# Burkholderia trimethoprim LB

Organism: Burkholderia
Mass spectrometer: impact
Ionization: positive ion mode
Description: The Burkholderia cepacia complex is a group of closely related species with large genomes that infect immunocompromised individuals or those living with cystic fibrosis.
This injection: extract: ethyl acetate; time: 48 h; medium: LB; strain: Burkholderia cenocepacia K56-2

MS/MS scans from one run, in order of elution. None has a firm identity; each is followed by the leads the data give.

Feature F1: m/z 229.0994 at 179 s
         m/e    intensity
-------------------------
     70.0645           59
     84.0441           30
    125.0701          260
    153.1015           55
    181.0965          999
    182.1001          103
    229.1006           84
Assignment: [M+H]+ of C10H16N2O2S; a weak lead is cyclo(methionylpropyl), CSCCC1NC(=O)C2CCCN2C1=O or something close to it.
Candidates for C10H16N2O2S [M+H]+, with the chance of each: cyclo(methionylpropyl), CSCCC1NC(=O)C2CCCN2C1=O, p=60% | something else, p=40%
Annotated peaks: 229.1006 precursor | 181.0965 C9H13N2O2+ | 153.1015 C8H13N2O+ | 125.0701 C6H9N2O+ | 70.0645 C4H8N+

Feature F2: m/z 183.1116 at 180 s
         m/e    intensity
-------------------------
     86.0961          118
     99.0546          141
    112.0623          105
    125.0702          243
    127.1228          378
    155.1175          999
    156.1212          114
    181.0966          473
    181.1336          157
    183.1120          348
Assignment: Ion C9H15N2O2+, likely [M+H]+ of C9H14N2O2; structure open.
Annotated peaks: 183.1120 precursor | 155.1175 C8H15N2O+ | 127.1228 C7H15N2+ | 125.0702 C6H9N2O+ | 99.0546 C4H7N2O+ | 86.0961 C5H12N+

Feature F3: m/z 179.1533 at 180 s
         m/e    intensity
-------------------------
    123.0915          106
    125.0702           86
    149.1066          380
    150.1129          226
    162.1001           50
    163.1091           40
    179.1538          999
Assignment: Ion formula probably C11H19N2+. The call may need more than this one scan.
Candidates for C11H18N2 [M+H]+, with the chance of each: 2-butan-2-yl-3,5,6-trimethylpyrazine, CCC(C)c1nc(C)c(C)nc1C, p=33% | CCC(C)c1cnc(C(C)C)cn1, p=7% | CCCc1nc(C)c(CC)nc1C (in silico), p=3% | something else, p=57%
Annotated peaks: 179.1538 precursor | 149.1066 C9H13N2+ | 123.0915 C7H11N2+

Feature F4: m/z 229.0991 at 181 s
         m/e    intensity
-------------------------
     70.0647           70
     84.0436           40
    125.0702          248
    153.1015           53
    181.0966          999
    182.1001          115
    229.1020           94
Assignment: [M+H]+ of C10H16N2O2S; a weak lead is cyclo(methionylpropyl), CSCCC1NC(=O)C2CCCN2C1=O or something close to it.
Candidates for C10H16N2O2S [M+H]+, with the chance of each: cyclo(methionylpropyl), CSCCC1NC(=O)C2CCCN2C1=O, p=60% | something else, p=40%
Annotated peaks: 229.1020 precursor | 181.0966 C9H13N2O2+ | 153.1015 C8H13N2O+ | 125.0702 C6H9N2O+ | 70.0647 C4H8N+

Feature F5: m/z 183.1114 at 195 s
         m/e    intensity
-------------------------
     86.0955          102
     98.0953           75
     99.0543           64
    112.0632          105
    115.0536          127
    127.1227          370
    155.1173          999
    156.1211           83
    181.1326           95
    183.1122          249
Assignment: Ion C9H15N2O2+, likely [M+H]+ of C9H14N2O2; structure open.
Candidates for C9H14N2O2 [M+H]+, with the chance of each: Cyclo(dehydroala-Leu), C=C1NC(=O)C(CC(C)C)NC1=O, p=25% | Brevibactin B, CC=C1NC(=O)C(C(C)C)NC1=O, p=4% | something else, p=71%
Annotated peaks: 183.1122 precursor | 155.1173 C8H15N2O+ | 127.1227 C7H15N2+ | 99.0543 C4H7N2O+ | 98.0953 C6H12N+ | 86.0955 C5H12N+

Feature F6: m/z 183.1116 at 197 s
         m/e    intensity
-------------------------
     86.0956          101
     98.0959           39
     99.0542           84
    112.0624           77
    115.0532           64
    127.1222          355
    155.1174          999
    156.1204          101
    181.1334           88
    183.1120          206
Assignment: Ion C9H15N2O2+, likely [M+H]+ of C9H14N2O2; structure open.
Candidates for C9H14N2O2 [M+H]+, with the chance of each: Cyclo(dehydroala-Leu), C=C1NC(=O)C(CC(C)C)NC1=O, p=25% | Brevibactin B, CC=C1NC(=O)C(C(C)C)NC1=O, p=4% | something else, p=71%
Annotated peaks: 183.1120 precursor | 155.1174 C8H15N2O+ | 127.1222 C7H15N2+ | 99.0542 C4H7N2O+ | 86.0956 C5H12N+

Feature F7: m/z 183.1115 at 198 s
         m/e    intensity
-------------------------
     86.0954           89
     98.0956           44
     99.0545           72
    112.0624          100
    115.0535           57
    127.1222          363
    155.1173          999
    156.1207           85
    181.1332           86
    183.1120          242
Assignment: Ion C9H15N2O2+, likely [M+H]+ of C9H14N2O2; structure open.
Annotated peaks: 183.1120 precursor | 155.1173 C8H15N2O+ | 127.1222 C7H15N2+ | 99.0545 C4H7N2O+ | 98.0956 C6H12N+ | 86.0954 C5H12N+

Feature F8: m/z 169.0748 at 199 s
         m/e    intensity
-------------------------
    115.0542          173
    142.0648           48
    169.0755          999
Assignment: Tentatively Norharman, c1ccc2c(c1)[nH]c1cnccc12 (C11H8N2, [M+H]+). Class: Indoles and derivatives.
Candidates for C11H8N2 [M+H]+, with the chance of each: Norharman, c1ccc2c(c1)[nH]c1cnccc12, p=54% | 5-Carboline, c1ccc2c(c1)[nH]c1ccncc12, p=4% | something else, p=42%
Annotated peaks: 169.0755 precursor | 142.0648 C10H8N+ | 115.0542 C9H7+

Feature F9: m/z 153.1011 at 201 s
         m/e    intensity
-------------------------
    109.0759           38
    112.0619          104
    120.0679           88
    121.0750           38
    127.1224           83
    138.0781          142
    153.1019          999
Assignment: Ion C8H13N2O+, likely [M+H]+ of C8H12N2O; structure open.
Annotated peaks: 153.1019 precursor | 138.0781 C7H10N2O+• | 121.0750 C7H9N2+ | 120.0679 C7H8N2+• | 109.0759 C6H9N2+

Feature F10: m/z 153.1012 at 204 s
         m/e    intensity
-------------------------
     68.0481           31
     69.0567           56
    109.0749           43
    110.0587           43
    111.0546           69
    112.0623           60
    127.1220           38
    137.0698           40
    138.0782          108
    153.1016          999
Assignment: Tentatively 2-isopropyl-3-methoxypyrazine, COc1nccnc1C(C)C (C8H12N2O, [M+H]+).
Candidates for C8H12N2O [M+H]+, with the chance of each: 2-isopropyl-3-methoxypyrazine, COc1nccnc1C(C)C, p=51% | 2-isopropyl-6-methoxypyrazine, COc1cncc(C(C)C)n1, p=4% | 2-Isopropyl-5-methoxypyrazine, COc1cnc(C(C)C)cn1, p=4% | something else, p=41%
Annotated peaks: 153.1016 precursor | 138.0782 C7H10N2O+• | 137.0698 C7H9N2O+ | 111.0546 C5H7N2O+ | 110.0587 C6H8NO+ | 109.0749 C6H9N2+

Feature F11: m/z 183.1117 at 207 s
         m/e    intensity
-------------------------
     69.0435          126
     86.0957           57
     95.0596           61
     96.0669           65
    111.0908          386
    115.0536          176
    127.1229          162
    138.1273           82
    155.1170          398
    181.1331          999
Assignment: Ion C9H15N2O2+, likely [M+H]+ of C9H14N2O2; structure open.

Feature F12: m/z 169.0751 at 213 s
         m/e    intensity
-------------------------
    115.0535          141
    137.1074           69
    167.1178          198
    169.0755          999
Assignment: Ion formula probably C11H9N2+.

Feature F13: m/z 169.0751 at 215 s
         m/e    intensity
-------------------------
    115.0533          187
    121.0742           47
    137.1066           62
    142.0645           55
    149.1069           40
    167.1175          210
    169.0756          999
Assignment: Ion formula C11H9N2+; adduct and structure open.

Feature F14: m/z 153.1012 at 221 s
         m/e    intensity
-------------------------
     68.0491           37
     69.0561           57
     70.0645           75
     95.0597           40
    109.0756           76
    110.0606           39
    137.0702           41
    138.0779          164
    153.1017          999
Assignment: Ion C8H13N2O+, likely [M+H]+ of C8H12N2O; structure open.
Annotated peaks: 153.1017 precursor | 138.0779 C7H10N2O+• | 137.0702 C7H9N2O+ | 109.0756 C6H9N2+ | 95.0597 C5H7N2+ | 70.0645 C4H8N+ | 68.0491 C4H6N+

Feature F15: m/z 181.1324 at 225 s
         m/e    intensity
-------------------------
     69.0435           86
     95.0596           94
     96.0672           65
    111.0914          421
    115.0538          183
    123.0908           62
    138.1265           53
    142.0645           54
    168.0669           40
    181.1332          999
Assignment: Ion C10H17N2O+, likely [M+H]+ of C10H16N2O; structure open.
Candidates for C10H16N2O [M+H]+, with the chance of each: 2-(2-propan-2-ylimidazol-1-yl)cyclobutan-1-ol, CC(C)c1nccn1C1CCC1O, p=12% | something else, p=88%
Annotated peaks: 181.1332 precursor | 138.1265 C9H16N+ | 123.0908 C7H11N2+ | 111.0914 C6H11N2+ | 95.0596 C5H7N2+ | 69.0435 C3H5N2+

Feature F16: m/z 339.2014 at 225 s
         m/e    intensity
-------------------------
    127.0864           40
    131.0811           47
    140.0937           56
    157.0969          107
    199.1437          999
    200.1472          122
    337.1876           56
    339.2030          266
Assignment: Candidate ion formulas, none certain: C16H27N4O4+ (score 0.33, explains 77%). Small ions: 157.0969 C7H13N2O2+.

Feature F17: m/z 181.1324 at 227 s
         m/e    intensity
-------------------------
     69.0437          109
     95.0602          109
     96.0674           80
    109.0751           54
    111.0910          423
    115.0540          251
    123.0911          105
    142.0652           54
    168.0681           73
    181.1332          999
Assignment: Ion C10H17N2O+, likely [M+H]+ of C10H16N2O; structure open.
Candidates for C10H16N2O [M+H]+, with the chance of each: 2-(2-propan-2-ylimidazol-1-yl)cyclobutan-1-ol, CC(C)c1nccn1C1CCC1O, p=12% | something else, p=88%
Annotated peaks: 181.1332 precursor | 123.0911 C7H11N2+ | 111.0910 C6H11N2+ | 109.0751 C6H9N2+ | 95.0602 C5H7N2+ | 69.0437 C3H5N2+

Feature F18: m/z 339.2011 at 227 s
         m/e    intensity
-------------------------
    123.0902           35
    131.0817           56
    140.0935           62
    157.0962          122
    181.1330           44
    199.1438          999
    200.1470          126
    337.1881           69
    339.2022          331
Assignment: Candidate ion formulas, none certain: C16H27N4O4+ (score 0.23, explains 63%). Small ions: 157.0962 C7H13N2O2+.

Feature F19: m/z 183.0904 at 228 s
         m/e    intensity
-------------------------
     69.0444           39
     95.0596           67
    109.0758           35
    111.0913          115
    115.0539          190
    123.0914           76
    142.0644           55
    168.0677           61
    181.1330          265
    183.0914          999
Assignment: [M+H]+ of C12H10N2, probably Harman, Cc1nccc2c1[nH]c1ccccc12.

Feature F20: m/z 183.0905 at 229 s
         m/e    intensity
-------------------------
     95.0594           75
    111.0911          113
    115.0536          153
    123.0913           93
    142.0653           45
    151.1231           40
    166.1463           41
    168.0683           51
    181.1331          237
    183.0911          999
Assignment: [M+H]+ of C12H10N2, probably Harman, Cc1nccc2c1[nH]c1ccccc12.

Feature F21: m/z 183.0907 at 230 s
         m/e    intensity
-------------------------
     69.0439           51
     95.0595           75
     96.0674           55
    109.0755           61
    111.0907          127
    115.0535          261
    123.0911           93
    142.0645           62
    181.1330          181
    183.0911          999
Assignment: [M+H]+ of C12H10N2, probably Harman, Cc1nccc2c1[nH]c1ccccc12.

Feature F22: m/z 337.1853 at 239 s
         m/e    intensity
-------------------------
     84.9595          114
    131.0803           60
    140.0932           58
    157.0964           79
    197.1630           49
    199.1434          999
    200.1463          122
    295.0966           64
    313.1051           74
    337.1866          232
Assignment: Candidate ion formulas, none certain: C16H25N4O4+ (score 0.16, explains 61%). Small ions: 157.0964 C7H13N2O2+, 131.0803 C5H11N2O2+.

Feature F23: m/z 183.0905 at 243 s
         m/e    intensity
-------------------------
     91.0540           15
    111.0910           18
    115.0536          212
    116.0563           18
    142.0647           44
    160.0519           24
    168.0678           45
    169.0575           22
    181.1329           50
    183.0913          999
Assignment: [M+H]+ of C12H10N2, probably Harman, Cc1nccc2c1[nH]c1ccccc12.
Candidates for C12H10N2 [M+H]+, with the chance of each: Harman, Cc1nccc2c1[nH]c1ccccc12, p=89% | something else, p=11%
Annotated peaks: 183.0913 precursor | 168.0678 C11H8N2+• | 142.0647 C10H8N+ | 115.0536 C9H7+ | 91.0540 C7H7+

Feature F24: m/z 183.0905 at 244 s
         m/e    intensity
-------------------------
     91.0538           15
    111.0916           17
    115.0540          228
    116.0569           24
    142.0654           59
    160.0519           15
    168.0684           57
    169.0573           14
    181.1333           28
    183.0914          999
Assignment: [M+H]+ of C12H10N2, probably Harman, Cc1nccc2c1[nH]c1ccccc12. Class: Harmala alkaloids. A better scan would help confirm this.
Candidates for C12H10N2 [M+H]+, with the chance of each: Harman, Cc1nccc2c1[nH]c1ccccc12, p=85% | something else, p=15%
Annotated peaks: 183.0914 precursor | 142.0654 C10H8N+ | 115.0540 C9H7+ | 91.0538 C7H7+

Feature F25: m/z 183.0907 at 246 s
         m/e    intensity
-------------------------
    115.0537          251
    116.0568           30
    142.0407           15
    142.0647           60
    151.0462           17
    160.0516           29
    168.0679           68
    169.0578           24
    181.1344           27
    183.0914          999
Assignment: [M+H]+ of C12H10N2; a weak lead is Harman, Cc1nccc2c1[nH]c1ccccc12 or something close to it. A better scan would help confirm this.
Candidates for C12H10N2 [M+H]+, with the chance of each: Harman, Cc1nccc2c1[nH]c1ccccc12, p=40% | Marinoquinoline A, Cc1nc2ccccc2c2cc[nH]c12, p=3% | something else, p=57%
Annotated peaks: 183.0914 precursor | 168.0679 C11H8N2+• | 142.0647 C10H8N+ | 115.0537 C9H7+

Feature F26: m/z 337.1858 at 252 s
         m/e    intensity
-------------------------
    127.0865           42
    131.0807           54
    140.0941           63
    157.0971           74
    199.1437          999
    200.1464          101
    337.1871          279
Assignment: Candidate ion formulas, none certain: C16H25N4O4+ (score 0.59, explains 82%). Top candidate: [M+H]+ of C16H24N4O4. Under C16H25N4O4+: assigned ions: 199.1437 C10H19N2O2+, 157.0971 C7H13N2O2+, 131.0807 C5H11N2O2+, 127.0865 C6H11N2O+.

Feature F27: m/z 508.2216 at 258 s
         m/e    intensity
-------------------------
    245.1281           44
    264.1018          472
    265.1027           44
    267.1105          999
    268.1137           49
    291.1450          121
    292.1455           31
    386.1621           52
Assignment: Candidate ion formulas, none certain: C26H35N3NaO4S+ (score 0.14, explains 100%).

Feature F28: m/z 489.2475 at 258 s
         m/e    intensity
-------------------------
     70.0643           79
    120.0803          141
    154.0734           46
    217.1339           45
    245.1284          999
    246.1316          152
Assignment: Ion formula C28H33N4O4+; adduct and structure open.

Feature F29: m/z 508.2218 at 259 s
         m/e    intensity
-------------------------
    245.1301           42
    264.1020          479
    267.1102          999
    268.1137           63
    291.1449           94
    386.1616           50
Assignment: Candidate ion formulas, none certain: C26H35N3NaO4S+ (score 0.12, explains 95%).

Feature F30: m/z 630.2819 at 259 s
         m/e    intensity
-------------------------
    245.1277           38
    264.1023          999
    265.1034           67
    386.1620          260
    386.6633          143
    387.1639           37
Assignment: Candidate ion formulas, none certain: C32H44N3O8S+ (score 0.09, explains 85%).

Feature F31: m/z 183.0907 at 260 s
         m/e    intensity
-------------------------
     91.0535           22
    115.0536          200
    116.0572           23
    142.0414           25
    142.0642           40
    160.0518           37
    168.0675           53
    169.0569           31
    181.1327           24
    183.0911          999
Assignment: [M+H]+ of C12H10N2, probably Harman, Cc1nccc2c1[nH]c1ccccc12. Class: Harmala alkaloids.
Candidates for C12H10N2 [M+H]+, with the chance of each: Harman, Cc1nccc2c1[nH]c1ccccc12, p=89% | something else, p=11%
Annotated peaks: 183.0911 precursor | 168.0675 C11H8N2+• | 142.0642 C10H8N+ | 115.0536 C9H7+ | 91.0535 C7H7+

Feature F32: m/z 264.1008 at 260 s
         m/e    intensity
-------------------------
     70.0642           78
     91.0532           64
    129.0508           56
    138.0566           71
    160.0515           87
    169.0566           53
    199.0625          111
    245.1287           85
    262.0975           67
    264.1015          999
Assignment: Ion formula probably C17H14NO2+. A better scan would help confirm this.

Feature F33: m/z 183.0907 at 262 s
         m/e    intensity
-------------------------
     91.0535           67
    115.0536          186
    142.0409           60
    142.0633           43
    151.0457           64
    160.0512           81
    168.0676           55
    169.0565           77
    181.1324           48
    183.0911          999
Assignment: Harman, Cc1nccc2c1[nH]c1ccccc12; C12H10N2, [M+H]+. No standard was run.

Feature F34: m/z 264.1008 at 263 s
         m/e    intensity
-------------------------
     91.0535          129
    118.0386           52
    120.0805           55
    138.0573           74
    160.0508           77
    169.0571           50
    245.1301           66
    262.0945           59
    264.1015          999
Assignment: Ion formula probably C17H14NO2+. A better scan would help confirm this.
